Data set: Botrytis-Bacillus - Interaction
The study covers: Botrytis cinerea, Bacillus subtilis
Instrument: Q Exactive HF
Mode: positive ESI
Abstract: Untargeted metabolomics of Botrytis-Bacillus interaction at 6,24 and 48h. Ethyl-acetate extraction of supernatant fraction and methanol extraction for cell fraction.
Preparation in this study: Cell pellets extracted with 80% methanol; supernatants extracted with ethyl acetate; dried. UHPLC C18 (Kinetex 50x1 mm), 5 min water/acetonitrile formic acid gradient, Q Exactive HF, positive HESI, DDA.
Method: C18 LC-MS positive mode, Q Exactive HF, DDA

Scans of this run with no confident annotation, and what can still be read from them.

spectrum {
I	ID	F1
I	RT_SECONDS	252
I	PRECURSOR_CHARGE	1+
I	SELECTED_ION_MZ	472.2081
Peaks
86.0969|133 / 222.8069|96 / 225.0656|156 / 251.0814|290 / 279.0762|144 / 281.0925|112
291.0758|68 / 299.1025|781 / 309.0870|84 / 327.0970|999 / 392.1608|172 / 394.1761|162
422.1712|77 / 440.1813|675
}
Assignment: C24H30N3O7+; most likely C24H29N3O7 as [M+H]+. No structure assigned. (p = 0.74).
Annotated peaks: 440.1813 = C23H26N3O6+ (loss of CH4O) | 422.1712 = C23H24N3O5+ (loss of CH6O2) | 394.1761 = C22H24N3O4+ (loss of C2H6O3) | 392.1608 = C22H22N3O4+ (loss of C2H8O3) | 309.0870 = C17H13N2O4+ | 299.1025 = C16H15N2O4+ | 281.0925 = C16H13N2O3+ | 279.0762 = C16H11N2O3+ | 251.0814 = C15H11N2O2+ | 225.0656 = C13H9N2O2+ | 86.0969 = C5H12N+

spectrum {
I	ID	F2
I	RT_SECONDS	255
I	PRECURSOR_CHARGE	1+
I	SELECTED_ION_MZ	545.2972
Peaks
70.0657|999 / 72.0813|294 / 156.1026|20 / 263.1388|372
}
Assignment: Best ion formula, uncertain: C28H41N4O7+. (p = 0.86).
Annotated peaks: 263.1388 = C14H19N2O3+ | 72.0813 = C4H10N+ | 70.0657 = C4H8N+

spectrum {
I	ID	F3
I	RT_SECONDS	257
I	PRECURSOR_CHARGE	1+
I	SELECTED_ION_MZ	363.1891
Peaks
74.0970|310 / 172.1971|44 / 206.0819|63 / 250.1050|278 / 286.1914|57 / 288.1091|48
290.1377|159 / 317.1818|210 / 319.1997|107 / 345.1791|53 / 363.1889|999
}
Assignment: C17H28N2NaO5+; most likely C17H28N2O5 as [M+Na]+. No structure assigned. (p = 0.74).
Structure candidates for C17H28N2O5 [M+Na]+, most likely first: 0.30 Perindoprilat, CCCC(NC(C)C(=O)N1C(C(=O)O)CC2CCCCC21)C(=O)O | 0.70 none of these
Annotated peaks: 363.1889 = C17H28N2NaO5+ precursor | 345.1791 = C17H26N2NaO4+ (loss of H2O) | 319.1997 = C16H28N2NaO3+ (loss of CO2) | 290.1377 = C14H21NNaO4+ (loss of C3H7NO) | 250.1050 = C11H17NNaO4+ | 206.0819 = C11H12NO3+ | 74.0970 = C4H12N+

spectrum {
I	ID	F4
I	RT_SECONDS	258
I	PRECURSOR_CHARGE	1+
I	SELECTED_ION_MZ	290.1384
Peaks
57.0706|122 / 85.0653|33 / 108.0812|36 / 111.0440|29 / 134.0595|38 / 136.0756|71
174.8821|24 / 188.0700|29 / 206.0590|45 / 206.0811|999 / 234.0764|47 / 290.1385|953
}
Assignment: C16H20NO4+; most likely C16H19NO4 as [M+H]+. No structure assigned. (p = 0.89).
Annotated peaks: 290.1385 = C16H20NO4+ precursor | 234.0764 = C12H12NO4+ (loss of C4H8) | 206.0811 = C11H12NO3+ (loss of C5H8O) | 136.0756 = C8H10NO+ | 57.0706 = C4H9+

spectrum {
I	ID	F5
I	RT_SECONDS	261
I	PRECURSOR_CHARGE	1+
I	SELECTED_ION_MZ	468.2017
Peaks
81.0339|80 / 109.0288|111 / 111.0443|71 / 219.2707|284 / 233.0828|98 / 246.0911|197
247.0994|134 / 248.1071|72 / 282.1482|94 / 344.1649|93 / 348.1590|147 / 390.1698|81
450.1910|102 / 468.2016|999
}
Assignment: Best ion formula, uncertain: C26H30NO7+. A better scan would help confirm this.

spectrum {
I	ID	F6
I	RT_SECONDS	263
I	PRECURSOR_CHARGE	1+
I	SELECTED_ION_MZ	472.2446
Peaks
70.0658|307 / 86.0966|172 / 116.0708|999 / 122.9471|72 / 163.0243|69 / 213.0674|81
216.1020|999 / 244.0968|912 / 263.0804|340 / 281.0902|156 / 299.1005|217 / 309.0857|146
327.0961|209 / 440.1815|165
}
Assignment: Best ion formula, uncertain: C25H34N3O6+. (p = 0.51).
Annotated peaks: 281.0902 = C13H15NO6+• | 244.0968 = C14H14NO3+ | 216.1020 = C13H14NO2+ | 163.0243 = C5H7O6+ | 116.0708 = C5H10NO2+ | 86.0966 = C5H12N+ | 70.0658 = C4H8N+

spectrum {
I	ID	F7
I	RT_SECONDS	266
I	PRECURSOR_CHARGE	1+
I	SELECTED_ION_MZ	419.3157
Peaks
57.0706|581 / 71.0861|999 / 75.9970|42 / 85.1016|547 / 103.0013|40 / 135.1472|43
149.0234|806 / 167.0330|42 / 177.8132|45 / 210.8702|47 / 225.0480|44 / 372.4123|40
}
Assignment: C26H43O4+; most likely C26H42O4 as [M+H]+. No structure assigned. (p = 0.97).
Structure candidates for C26H42O4 [M+H]+, most likely first: 0.30 Diisononyl phthalate, CC(C)CCCCCCOC(=O)c1ccccc1C(=O)OCCCCCCC(C)C | 0.05 Bis(3,5,5-trimethylhexyl) phthalate, CC(CCOC(=O)c1ccccc1C(=O)OCCC(C)CC(C)(C)C)CC(C)(C)C | 0.03 bis(2,4-dimethylheptyl) benzene-1,2-dicarboxylate, CCCC(C)CC(C)COC(=O)c1ccccc1C(=O)OCC(C)CC(C)CCC | 0.62 none of these
Annotated peaks: 149.0234 = C8H5O3+ | 85.1016 = C6H13+ | 71.0861 = C5H11+ | 57.0706 = C4H9+

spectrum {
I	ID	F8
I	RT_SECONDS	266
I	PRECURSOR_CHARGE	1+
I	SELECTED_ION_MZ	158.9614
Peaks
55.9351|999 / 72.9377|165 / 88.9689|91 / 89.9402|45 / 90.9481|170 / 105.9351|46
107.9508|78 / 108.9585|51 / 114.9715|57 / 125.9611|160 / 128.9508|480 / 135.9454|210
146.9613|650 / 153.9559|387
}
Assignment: Likely inorganic or metal-containing ion. (p = 0.80)

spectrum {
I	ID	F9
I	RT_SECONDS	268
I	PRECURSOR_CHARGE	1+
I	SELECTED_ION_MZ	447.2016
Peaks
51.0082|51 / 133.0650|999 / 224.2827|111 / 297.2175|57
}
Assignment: Best ion formula, uncertain: C24H31O8+. (p = 0.83).
Annotated peaks: 133.0650 = C9H9O+ | 51.0082 = H3O3+

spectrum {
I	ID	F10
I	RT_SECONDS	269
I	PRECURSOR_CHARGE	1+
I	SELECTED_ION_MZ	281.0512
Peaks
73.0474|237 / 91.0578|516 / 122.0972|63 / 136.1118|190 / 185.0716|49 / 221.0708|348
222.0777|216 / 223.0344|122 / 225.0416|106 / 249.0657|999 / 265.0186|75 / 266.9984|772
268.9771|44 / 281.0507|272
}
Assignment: Likely siloxane background ion. A better scan would help confirm this. (p = 0.93)

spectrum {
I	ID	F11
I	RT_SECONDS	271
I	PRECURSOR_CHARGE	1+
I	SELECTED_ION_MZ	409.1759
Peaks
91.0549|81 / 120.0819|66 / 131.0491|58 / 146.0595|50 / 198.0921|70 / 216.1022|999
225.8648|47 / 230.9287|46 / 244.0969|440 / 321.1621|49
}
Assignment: C23H25N2O5+; most likely C23H24N2O5 as [M+H]+. No structure assigned. (p = 0.76).
Annotated peaks: 244.0969 = C14H14NO3+ | 216.1022 = C13H14NO2+ | 198.0921 = C13H12NO+ | 146.0595 = C9H8NO+ | 131.0491 = C9H7O+ | 120.0819 = C8H10N+ | 91.0549 = C7H7+

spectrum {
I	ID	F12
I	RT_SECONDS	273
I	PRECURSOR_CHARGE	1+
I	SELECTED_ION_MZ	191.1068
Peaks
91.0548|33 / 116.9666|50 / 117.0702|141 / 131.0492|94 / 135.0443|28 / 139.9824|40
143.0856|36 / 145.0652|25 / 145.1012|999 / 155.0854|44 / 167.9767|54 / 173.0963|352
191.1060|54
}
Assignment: [M+H]+ of C12H14O2, probably Butylphthalide, CCCCC1OC(=O)c2ccccc21. (p = 0.74).
Structure candidates for C12H14O2 [M+H]+, most likely first: 0.74 Butylphthalide, CCCCC1OC(=O)c2ccccc21 | 0.26 none of these
Annotated peaks: 191.1060 = C12H15O2+ precursor | 173.0963 = C12H13O+ (loss of H2O) | 155.0854 = C12H11+ (loss of 2 H2O) | 145.1012 = C11H13+ (loss of CH2O2) | 131.0492 = C9H7O+ (loss of C3H8O) | 117.0702 = C9H9+ (loss of C3H6O2)

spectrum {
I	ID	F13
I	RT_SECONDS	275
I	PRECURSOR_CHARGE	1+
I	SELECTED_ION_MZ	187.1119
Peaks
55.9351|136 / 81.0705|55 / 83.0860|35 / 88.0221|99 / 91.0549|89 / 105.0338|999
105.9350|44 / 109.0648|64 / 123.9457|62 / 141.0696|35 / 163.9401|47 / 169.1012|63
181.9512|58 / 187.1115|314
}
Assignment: The ion is C13H15O+. A better scan would help confirm this. (p = 0.97).
Annotated peaks: 187.1115 = C13H15O+ precursor | 169.1012 = C13H13+ (loss of H2O) | 109.0648 = C7H9O+ (loss of C6H6) | 105.0338 = C7H5O+ (loss of C6H10) | 91.0549 = C7H7+ (loss of C6H8O) | 81.0705 = C6H9+

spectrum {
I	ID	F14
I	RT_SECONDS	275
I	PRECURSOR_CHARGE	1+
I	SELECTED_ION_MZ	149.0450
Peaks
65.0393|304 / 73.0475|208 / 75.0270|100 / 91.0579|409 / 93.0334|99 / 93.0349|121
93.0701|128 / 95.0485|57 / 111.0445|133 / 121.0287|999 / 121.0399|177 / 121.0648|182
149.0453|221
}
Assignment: By mass alone: 111.0445 C6H7O2+.

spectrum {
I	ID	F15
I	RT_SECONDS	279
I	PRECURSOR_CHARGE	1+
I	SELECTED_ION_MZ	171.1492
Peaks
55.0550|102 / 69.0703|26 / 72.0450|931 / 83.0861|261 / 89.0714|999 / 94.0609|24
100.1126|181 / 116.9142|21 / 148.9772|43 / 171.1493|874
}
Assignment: C9H19N2O+; most likely C9H18N2O as [M+H]+. No structure assigned. (p = 0.90).
Structure candidates for C9H18N2O [M+H]+, most likely first: 0.28 3-Cyclohexyl-1,1-dimethylurea, CN(C)C(=O)NC1CCCCC1 | 0.72 none of these
Annotated peaks: 171.1493 = C9H19N2O+ precursor | 100.1126 = C6H14N+ (loss of C3H5NO) | 89.0714 = C3H9N2O+ (loss of C6H10) | 83.0861 = C6H11+ (loss of C3H8N2O) | 72.0450 = C3H6NO+ (loss of C6H13N) | 55.0550 = C4H7+

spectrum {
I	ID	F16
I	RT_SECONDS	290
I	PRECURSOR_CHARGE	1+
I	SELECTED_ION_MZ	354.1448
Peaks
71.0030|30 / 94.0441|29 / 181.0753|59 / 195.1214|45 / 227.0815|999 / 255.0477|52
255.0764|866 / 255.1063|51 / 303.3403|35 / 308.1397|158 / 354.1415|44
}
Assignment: [M+H]+ of C19H19N3O4, probably CC(=O)c1nc(C(=O)NC(C(=O)O)C(C)C)cc2c1[nH]c1ccccc12. Class: Harmala alkaloids. (p = 0.72).
Structure candidates for C19H19N3O4 [M+H]+, most likely first: 0.72 CC(=O)c1nc(C(=O)NC(C(=O)O)C(C)C)cc2c1[nH]c1ccccc12 | 0.28 none of these
Annotated peaks: 354.1415 = C19H20N3O4+ precursor | 308.1397 = C18H18N3O2+ (loss of CH2O2) | 255.0764 = C14H11N2O3+ (loss of C5H9NO) | 227.0815 = C13H11N2O2+

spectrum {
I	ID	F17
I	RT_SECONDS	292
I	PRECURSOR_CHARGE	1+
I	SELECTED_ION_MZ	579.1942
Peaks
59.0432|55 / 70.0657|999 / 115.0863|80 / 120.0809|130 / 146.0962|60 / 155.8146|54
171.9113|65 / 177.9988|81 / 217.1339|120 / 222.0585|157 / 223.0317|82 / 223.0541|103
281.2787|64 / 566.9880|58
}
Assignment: C26H35N4O7S2+; most likely C26H34N4O7S2 as [M+H]+. No structure assigned. (p = 0.73).
Annotated peaks: 222.0585 = C11H12NO2S+ | 217.1339 = C13H17N2O+ | 146.0962 = C10H12N+ | 120.0809 = C8H10N+ | 115.0863 = C5H11N2O+ | 70.0657 = C4H8N+

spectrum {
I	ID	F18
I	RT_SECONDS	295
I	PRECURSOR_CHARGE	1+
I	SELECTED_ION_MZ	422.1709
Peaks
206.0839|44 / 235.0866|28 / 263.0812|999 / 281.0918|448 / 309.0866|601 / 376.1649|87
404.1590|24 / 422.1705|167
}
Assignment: C23H24N3O5+; most likely C23H23N3O5 as [M+H]+. No structure assigned. (p = 0.89).
Structure candidates for C23H23N3O5 [M+H]+, most likely first: 0.11 CC(C)CC(NC(=O)c1cc2c([nH]c3ccccc32)c(-c2ccc(CO)o2)n1)C(=O)O (in silico) | 0.08 CCC(C)C(NC(=O)c1cc2c([nH]c3ccccc32)c(-c2ccc(CO)o2)n1)C(=O)O (in silico) | 0.81 none of these
Annotated peaks: 422.1705 = C23H24N3O5+ precursor | 309.0866 = C17H13N2O4+ | 281.0918 = C16H13N2O3+ | 263.0812 = C16H11N2O2+

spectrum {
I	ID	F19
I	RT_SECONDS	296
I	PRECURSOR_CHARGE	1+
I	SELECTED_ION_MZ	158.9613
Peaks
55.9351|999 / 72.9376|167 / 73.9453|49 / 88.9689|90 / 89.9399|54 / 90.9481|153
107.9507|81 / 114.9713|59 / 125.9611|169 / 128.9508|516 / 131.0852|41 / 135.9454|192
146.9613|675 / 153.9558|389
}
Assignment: Likely inorganic or metal-containing ion. (p = 0.80)

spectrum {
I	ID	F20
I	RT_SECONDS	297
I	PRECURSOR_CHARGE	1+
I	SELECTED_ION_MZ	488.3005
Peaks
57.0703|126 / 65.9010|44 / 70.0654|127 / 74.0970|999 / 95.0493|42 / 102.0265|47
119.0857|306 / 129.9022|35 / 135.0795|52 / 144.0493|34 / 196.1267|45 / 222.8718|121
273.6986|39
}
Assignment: Candidate ion formulas, none certain: C28H42NO6+ 0.67. Under C28H42NO6+: assigned ions: 119.0857 C9H11+, 95.0493 C6H7O+, 57.0703 C4H9+.

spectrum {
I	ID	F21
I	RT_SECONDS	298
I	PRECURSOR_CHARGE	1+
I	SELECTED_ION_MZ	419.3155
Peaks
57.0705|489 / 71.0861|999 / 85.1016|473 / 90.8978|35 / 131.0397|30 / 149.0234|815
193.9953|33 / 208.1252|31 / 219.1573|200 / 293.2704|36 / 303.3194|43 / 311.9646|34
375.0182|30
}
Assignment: C26H43O4+; most likely C26H42O4 as [M+H]+. No structure assigned. (p = 0.96).
Structure candidates for C26H42O4 [M+H]+, most likely first: 0.30 Diisononyl phthalate, CC(C)CCCCCCOC(=O)c1ccccc1C(=O)OCCCCCCC(C)C | 0.05 Bis(3,5,5-trimethylhexyl) phthalate, CC(CCOC(=O)c1ccccc1C(=O)OCCC(C)CC(C)(C)C)CC(C)(C)C | 0.03 bis(2,4-dimethylheptyl) benzene-1,2-dicarboxylate, CCCC(C)CC(C)COC(=O)c1ccccc1C(=O)OCC(C)CC(C)CCC | 0.62 none of these
Annotated peaks: 149.0234 = C8H5O3+ | 85.1016 = C6H13+ | 71.0861 = C5H11+ | 57.0705 = C4H9+

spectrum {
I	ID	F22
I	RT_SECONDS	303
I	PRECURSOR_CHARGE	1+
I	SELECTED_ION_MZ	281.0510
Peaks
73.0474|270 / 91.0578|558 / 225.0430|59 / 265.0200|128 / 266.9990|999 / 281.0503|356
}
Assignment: Likely siloxane background ion. (p = 0.95)

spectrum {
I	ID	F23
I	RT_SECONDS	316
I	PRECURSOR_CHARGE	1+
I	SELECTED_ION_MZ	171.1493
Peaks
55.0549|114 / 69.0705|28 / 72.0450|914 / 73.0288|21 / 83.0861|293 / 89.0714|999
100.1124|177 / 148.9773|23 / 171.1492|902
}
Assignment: C9H19N2O+; most likely C9H18N2O as [M+H]+. No structure assigned. (p = 0.90).
Structure candidates for C9H18N2O [M+H]+, most likely first: 0.28 3-Cyclohexyl-1,1-dimethylurea, CN(C)C(=O)NC1CCCCC1 | 0.72 none of these
Annotated peaks: 171.1492 = C9H19N2O+ precursor | 100.1124 = C6H14N+ (loss of C3H5NO) | 89.0714 = C3H9N2O+ (loss of C6H10) | 83.0861 = C6H11+ (loss of C3H8N2O) | 72.0450 = C3H6NO+ (loss of C6H13N) | 55.0549 = C4H7+

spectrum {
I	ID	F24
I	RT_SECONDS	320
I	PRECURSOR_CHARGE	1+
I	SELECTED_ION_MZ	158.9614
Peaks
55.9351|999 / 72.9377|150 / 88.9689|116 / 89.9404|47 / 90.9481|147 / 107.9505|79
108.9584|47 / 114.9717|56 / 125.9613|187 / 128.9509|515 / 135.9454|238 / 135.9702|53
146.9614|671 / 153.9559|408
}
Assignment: Likely inorganic or metal-containing ion. (p = 0.80)

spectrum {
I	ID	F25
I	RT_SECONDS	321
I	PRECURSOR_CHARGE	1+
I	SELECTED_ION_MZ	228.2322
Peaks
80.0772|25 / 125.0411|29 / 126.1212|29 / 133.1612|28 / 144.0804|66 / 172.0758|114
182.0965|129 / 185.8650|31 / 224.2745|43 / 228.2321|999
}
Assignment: Best ion formula, uncertain: C14H30NO+. A better scan would help confirm this.

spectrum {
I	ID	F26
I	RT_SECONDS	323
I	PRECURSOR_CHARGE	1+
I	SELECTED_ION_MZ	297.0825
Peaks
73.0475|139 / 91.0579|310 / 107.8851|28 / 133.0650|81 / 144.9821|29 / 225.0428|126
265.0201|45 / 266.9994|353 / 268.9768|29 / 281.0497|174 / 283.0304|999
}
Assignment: Probably not a sample metabolite as such: iron adduct ion, FeC10H25O4S+. (p = 0.68)

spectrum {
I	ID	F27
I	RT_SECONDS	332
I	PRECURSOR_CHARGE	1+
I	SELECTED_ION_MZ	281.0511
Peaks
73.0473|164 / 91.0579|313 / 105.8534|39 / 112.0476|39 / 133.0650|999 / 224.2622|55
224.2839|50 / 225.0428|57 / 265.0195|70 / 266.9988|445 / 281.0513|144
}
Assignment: Likely siloxane background ion. (p = 0.95)

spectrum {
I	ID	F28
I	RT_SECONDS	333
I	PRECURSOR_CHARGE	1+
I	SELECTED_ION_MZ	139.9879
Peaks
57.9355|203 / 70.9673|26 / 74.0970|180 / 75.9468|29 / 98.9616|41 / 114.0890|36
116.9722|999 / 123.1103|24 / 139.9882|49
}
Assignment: Likely inorganic or metal-containing ion. A better scan would help confirm this. (p = 0.78)

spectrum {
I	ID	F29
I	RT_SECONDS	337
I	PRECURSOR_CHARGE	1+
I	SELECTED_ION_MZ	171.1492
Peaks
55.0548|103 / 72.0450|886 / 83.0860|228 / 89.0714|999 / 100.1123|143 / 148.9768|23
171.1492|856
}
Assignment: C9H19N2O+; most likely C9H18N2O as [M+H]+. No structure assigned. (p = 0.89).
Structure candidates for C9H18N2O [M+H]+, most likely first: 0.28 3-Cyclohexyl-1,1-dimethylurea, CN(C)C(=O)NC1CCCCC1 | 0.72 none of these
Annotated peaks: 171.1492 = C9H19N2O+ precursor | 100.1123 = C6H14N+ (loss of C3H5NO) | 89.0714 = C3H9N2O+ (loss of C6H10) | 83.0860 = C6H11+ (loss of C3H8N2O) | 72.0450 = C3H6NO+ (loss of C6H13N) | 55.0548 = C4H7+
